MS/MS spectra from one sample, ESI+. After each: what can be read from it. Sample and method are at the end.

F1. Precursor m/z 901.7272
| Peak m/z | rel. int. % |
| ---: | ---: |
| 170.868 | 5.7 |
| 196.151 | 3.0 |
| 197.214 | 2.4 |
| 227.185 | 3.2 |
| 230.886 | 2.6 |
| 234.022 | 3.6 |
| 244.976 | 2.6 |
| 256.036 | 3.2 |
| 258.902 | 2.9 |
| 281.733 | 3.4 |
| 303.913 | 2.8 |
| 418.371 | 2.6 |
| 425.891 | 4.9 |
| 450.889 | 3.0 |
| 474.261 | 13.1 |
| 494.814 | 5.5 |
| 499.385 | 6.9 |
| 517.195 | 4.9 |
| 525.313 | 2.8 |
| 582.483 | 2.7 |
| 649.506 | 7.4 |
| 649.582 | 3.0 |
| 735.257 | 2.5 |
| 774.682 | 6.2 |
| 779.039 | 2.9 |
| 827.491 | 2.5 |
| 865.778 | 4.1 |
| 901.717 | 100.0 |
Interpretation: The ion is C57H98NaO6+. Another ion of the same compound would help confirm this. Observed at 10.0 min.

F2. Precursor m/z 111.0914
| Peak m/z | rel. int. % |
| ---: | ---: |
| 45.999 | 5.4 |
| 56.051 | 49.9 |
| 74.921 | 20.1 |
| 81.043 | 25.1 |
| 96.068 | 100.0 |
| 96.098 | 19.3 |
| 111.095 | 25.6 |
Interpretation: The ion is C6H11N2+. This scan alone may not settle the call. Observed at 10.0 min.

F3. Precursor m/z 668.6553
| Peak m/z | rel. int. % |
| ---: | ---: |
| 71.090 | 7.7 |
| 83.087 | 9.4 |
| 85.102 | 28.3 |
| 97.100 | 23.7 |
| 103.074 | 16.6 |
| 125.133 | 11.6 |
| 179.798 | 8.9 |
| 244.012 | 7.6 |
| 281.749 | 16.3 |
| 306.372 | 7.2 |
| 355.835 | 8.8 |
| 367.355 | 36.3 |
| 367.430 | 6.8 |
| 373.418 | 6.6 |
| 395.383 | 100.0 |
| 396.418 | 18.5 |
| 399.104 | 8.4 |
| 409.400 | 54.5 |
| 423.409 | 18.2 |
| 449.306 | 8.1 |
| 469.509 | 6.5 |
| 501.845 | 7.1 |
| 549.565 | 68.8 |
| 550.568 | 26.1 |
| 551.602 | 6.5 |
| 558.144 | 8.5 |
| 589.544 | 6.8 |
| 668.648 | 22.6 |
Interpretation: Tentative composition C42H86NO4+. Observed at 10.0 min.

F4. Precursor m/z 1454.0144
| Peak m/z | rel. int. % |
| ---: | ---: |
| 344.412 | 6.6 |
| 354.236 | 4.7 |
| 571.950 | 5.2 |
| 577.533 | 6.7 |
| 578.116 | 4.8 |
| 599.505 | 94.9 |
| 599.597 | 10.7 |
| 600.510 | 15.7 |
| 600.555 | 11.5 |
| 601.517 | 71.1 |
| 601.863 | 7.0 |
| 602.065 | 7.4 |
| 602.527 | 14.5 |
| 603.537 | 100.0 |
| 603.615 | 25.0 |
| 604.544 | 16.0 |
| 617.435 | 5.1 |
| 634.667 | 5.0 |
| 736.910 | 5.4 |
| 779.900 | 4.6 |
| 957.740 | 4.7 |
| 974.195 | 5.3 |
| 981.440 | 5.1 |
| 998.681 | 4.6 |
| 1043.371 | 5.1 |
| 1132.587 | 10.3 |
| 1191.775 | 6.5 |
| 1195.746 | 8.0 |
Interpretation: Tentative composition C81H147O17P2+. Much of the strong signal is not assigned to this ion. Observed at 9.9 min.

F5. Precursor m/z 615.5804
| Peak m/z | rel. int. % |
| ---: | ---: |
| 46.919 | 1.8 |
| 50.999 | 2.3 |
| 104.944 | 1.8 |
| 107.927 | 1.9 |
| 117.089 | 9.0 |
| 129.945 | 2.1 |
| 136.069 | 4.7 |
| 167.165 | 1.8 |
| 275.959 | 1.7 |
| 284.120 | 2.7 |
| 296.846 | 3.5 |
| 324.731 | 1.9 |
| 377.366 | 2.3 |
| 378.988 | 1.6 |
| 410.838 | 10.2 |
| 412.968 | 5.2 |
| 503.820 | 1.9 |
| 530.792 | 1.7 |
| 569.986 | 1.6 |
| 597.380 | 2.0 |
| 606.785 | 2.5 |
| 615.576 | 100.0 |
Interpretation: Likely inorganic or metal-containing ion. Confidence 0.65. Observed at 9.6 min.

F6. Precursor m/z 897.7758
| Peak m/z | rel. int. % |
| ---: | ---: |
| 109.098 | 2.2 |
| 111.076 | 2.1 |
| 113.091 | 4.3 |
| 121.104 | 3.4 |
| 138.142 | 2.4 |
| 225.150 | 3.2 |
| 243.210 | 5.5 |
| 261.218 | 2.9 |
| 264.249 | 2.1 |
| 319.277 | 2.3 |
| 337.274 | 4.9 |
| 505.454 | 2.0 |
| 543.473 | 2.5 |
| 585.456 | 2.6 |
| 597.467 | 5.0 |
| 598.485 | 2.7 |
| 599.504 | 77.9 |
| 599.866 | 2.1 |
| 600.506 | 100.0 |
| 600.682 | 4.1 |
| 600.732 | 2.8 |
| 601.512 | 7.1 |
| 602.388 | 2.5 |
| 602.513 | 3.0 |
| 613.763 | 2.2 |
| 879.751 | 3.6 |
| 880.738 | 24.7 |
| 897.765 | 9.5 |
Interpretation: The ion is C57H102NO6+. Class: Glycerolipids. The selected precursor is its M+1 isotope peak. Confidence 0.97. Observed at 9.8 min.

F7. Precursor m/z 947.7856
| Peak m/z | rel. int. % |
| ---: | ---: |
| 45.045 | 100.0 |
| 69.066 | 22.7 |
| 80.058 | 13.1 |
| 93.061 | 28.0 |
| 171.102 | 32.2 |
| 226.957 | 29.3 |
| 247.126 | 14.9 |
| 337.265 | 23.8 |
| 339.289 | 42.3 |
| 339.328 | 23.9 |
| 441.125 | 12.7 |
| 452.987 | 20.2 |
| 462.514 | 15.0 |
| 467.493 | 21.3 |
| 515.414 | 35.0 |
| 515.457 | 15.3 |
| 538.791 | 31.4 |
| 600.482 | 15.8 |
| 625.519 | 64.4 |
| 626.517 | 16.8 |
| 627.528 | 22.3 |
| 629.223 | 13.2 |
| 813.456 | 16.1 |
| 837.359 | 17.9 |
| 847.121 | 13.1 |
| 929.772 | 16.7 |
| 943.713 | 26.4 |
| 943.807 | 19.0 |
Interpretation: Tentative composition C61H104NO6+. The selected precursor is its M+1 isotope peak. Observed at 9.8 min.

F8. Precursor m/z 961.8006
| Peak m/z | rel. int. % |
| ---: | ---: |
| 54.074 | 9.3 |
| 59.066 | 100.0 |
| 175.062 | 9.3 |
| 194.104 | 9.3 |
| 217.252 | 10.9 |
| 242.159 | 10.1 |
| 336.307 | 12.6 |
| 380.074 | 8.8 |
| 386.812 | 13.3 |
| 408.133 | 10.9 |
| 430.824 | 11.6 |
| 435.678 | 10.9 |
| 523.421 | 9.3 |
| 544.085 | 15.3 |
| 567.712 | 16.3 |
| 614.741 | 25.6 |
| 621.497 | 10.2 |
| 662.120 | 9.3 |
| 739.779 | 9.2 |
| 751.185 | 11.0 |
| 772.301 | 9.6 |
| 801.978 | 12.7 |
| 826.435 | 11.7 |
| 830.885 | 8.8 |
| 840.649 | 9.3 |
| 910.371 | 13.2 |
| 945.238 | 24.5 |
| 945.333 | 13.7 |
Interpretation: The ion is C61H105N2O6+. Another ion of the same compound would help confirm this. Much of the strong signal is not assigned to this ion. Observed at 9.8 min.

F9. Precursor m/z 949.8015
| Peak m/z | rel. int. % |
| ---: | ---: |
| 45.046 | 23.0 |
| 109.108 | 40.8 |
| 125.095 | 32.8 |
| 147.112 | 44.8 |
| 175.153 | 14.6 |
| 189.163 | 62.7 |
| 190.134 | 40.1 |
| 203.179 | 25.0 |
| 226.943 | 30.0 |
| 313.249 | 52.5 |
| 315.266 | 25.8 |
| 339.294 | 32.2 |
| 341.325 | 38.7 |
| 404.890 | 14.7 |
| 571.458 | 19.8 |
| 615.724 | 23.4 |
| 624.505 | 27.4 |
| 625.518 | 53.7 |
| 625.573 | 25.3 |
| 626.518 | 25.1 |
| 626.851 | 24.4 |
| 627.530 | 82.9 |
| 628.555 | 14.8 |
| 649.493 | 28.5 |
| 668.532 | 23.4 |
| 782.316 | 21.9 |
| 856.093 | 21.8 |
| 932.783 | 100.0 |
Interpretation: Tentative composition C61H106NO6+. The selected precursor is its M+1 isotope peak. Observed at 10.2 min.

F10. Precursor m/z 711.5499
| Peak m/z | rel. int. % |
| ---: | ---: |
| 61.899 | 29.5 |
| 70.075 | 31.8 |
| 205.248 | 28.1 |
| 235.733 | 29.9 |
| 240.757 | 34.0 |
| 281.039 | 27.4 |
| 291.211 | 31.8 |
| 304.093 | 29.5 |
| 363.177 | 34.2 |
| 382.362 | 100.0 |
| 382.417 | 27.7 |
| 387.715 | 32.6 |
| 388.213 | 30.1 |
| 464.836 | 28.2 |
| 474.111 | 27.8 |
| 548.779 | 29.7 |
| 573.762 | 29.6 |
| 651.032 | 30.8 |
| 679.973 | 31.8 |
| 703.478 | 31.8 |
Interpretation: The ion is C47H76KO2+. Another ion of the same compound would help confirm this. Much of the strong signal is not assigned to this ion. Observed at 10.3 min.

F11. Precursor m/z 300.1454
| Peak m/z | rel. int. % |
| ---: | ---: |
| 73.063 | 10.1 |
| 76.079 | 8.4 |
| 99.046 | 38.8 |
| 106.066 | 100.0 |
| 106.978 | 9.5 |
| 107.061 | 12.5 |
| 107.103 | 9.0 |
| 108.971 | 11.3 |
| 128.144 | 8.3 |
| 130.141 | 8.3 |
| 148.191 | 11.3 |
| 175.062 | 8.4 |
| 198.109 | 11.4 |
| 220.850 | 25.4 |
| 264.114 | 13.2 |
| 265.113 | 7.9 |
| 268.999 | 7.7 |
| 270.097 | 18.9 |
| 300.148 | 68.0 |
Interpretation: Fragments with one fitting formula: 128.144 C8H18N+, 106.066 C7H8N+. Observed at 9.9 min.

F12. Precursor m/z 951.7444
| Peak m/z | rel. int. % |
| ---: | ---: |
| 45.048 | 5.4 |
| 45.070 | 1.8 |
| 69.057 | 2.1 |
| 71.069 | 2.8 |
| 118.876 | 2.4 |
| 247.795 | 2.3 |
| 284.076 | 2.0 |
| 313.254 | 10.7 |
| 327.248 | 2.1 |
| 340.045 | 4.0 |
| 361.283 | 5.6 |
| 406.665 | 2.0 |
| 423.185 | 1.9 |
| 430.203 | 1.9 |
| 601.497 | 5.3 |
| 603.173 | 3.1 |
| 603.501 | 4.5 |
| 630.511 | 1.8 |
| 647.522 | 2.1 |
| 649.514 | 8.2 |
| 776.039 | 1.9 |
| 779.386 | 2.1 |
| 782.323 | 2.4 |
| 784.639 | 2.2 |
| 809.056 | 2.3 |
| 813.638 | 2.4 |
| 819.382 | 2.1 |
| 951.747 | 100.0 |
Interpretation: Tentative composition C61H100NaO6+. Another ion of the same compound would help confirm this. Observed at 10.1 min.

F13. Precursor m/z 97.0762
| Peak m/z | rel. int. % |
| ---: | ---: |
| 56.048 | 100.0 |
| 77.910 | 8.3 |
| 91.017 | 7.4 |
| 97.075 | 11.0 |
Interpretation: Tentative composition C5H9N2+. Observed at 9.9 min.

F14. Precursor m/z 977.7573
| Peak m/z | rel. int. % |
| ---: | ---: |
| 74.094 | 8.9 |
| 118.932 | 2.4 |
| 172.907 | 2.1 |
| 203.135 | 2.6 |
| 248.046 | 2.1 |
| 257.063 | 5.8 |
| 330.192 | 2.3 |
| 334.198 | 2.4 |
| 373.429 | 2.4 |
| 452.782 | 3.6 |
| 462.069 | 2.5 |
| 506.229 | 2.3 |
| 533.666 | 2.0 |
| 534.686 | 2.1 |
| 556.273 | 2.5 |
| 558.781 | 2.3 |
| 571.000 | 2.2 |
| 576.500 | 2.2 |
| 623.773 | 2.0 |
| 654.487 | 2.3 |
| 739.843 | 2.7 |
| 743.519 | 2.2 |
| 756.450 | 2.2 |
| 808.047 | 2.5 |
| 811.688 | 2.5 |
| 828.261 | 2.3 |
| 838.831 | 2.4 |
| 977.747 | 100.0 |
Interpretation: Tentative composition C63H102NaO6+. Another ion of the same compound would help confirm this. Observed at 10.0 min.

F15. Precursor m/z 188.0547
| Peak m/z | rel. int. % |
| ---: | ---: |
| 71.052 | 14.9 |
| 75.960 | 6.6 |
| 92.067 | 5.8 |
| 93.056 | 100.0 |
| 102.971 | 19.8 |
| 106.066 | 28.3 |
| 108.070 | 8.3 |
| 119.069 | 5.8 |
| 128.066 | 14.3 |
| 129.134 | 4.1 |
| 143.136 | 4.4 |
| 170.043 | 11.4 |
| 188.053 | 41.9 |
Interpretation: Precursor loses H2O to 170.043. Observed at 10.0 min.

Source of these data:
Organism or sample type: Canis lupus familiaris
Material: duodenum contents (pooled)
Method: LC-QTOF CSH column, positive mode, MS/MS
Study: Metabolomics Workbench ST000328 - GNPS - Primary metabolites at different points along dog gastrointestinal tract (CSH chromatography)
Keywords: Metabolomics Workbench, ST000328, Metabolomics
Repository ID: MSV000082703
